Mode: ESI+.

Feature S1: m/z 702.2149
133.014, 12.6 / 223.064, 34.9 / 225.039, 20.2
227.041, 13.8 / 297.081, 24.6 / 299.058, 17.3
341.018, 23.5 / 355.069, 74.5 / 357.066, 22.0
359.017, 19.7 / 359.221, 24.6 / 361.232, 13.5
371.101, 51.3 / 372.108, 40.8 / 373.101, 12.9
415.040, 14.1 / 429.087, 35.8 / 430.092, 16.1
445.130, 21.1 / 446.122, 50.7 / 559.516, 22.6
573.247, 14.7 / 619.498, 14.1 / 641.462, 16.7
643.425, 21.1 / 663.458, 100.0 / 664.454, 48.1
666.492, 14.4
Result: Reads as siloxane background ion. This scan alone may not settle the call. Estimated probability 0.93. Observed at 364 s.

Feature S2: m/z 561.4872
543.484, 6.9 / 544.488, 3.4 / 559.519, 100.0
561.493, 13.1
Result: Best ion formula, uncertain: C36H65O4+. This scan alone may not settle the call. Some main peaks are unassigned, so the spectrum may be mixed. Observed at 368 s.

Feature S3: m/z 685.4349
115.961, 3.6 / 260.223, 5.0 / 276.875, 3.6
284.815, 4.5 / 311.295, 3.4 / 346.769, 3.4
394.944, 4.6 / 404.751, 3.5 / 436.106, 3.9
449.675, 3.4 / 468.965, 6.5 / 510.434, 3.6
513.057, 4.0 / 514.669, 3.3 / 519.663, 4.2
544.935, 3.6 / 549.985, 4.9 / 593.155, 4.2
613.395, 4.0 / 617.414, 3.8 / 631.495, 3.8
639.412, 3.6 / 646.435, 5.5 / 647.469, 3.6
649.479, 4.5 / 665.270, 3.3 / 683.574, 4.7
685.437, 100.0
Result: Composition C42H63NaO4P+; not identified further. Another ion of the same compound would help confirm this. Observed at 372 s.

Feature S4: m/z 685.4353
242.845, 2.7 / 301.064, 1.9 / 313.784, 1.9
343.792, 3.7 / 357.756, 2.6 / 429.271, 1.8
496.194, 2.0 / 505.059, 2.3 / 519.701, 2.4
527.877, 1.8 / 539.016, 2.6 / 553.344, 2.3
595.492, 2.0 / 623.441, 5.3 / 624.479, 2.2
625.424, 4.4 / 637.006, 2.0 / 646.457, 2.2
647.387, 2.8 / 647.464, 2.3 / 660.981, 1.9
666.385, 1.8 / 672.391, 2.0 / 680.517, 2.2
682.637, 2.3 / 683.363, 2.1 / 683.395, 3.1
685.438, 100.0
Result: Composition C42H63NaO4P+; not identified further. Another ion of the same compound would help confirm this. Observed at 373 s.

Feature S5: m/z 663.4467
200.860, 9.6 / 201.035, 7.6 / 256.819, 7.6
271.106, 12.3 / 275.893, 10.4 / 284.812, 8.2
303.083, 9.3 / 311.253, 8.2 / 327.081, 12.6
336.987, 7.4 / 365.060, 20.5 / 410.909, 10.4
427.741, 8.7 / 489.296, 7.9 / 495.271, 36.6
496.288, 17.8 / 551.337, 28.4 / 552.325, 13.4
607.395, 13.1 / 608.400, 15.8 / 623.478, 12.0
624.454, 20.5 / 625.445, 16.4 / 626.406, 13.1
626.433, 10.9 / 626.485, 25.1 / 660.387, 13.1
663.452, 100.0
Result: Composition C42H64O4P+; not identified further. This scan alone may not settle the call. Observed at 373 s.

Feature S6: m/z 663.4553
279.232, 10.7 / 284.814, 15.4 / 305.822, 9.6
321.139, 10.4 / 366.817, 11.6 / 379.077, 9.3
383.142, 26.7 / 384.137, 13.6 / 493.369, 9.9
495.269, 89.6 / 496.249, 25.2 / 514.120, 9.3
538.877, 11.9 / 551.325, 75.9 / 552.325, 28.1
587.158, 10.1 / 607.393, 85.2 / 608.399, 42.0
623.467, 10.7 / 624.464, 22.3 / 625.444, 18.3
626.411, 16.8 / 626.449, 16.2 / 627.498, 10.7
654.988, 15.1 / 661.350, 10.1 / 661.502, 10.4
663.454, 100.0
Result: Losses from the precursor: C4H8 to 607.393. Main product ions: 607.393 C38H56O4P+, 551.325 C34H48O4P+, 495.269 C30H40O4P+. [M+H]+ of C42H63O4P; a weak lead is Tris(2,4-di-tert-butylphenyl)phosphate, CC(C)(C)c1ccc(OP(=O)(Oc2ccc(C(C)(C)C)cc2C(C)(C)C)Oc2ccc(C(C)(C)C)cc2C(C)(C)C)c(C(C)(C)C)c1 or something close to it. Class: Organic phosphoric acids and derivatives. Estimated probability 0.58. Observed at 374 s.
Structure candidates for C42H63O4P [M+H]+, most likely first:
0.45 Tris(2,4-di-tert-butylphenyl)phosphate, CC(C)(C)c1ccc(OP(=O)(Oc2ccc(C(C)(C)C)cc2C(C)(C)C)Oc2ccc(C(C)(C)C)cc2C(C)(C)C)c(C(C)(C)C)c1
0.07 tris(2,6-ditert-butylphenyl) phosphate, CC(C)(C)c1cccc(C(C)(C)C)c1OP(=O)(Oc1c(C(C)(C)C)cccc1C(C)(C)C)Oc1c(C(C)(C)C)cccc1C(C)(C)C
0.48 other

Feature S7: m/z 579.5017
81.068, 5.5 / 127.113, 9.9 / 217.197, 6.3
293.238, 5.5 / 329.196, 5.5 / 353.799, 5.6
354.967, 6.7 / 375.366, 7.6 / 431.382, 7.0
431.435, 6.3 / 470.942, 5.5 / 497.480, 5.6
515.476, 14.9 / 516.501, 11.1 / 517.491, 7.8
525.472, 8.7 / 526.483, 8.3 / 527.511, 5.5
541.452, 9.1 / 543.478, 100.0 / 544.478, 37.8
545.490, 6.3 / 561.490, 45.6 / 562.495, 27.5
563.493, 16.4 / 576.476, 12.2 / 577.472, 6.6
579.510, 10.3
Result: Losses from the precursor: H2O to 561.490, 2 H2O to 543.478. Best ion formula, uncertain: C36H67O5+. This scan alone may not settle the call. Estimated probability 0.79. Observed at 376 s.

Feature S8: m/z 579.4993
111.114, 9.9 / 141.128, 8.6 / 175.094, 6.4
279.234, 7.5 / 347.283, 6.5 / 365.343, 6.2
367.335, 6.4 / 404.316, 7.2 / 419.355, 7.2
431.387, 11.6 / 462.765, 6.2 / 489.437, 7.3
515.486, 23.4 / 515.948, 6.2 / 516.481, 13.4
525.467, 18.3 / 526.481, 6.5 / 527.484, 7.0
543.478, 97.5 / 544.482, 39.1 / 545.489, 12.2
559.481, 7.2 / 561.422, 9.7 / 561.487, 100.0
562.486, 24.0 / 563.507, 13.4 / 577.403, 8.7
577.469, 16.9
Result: Losses from the precursor: H2O to 561.487, 2 H2O to 543.478, 3 H2O to 525.467. Assigned ions: 561.487 C36H65O4+, 543.478 C36H63O3+, 525.467 C36H61O2+, 431.387 C29H51O2+. Best ion formula, uncertain: C36H67O5+. Estimated probability 0.87. Observed at 377 s.

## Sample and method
Source: Homo sapiens
MS platform: maXis
Study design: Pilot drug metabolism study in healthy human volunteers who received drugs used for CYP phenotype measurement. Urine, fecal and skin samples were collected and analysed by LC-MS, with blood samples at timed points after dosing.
Project: DrugMetabolism
Keywords: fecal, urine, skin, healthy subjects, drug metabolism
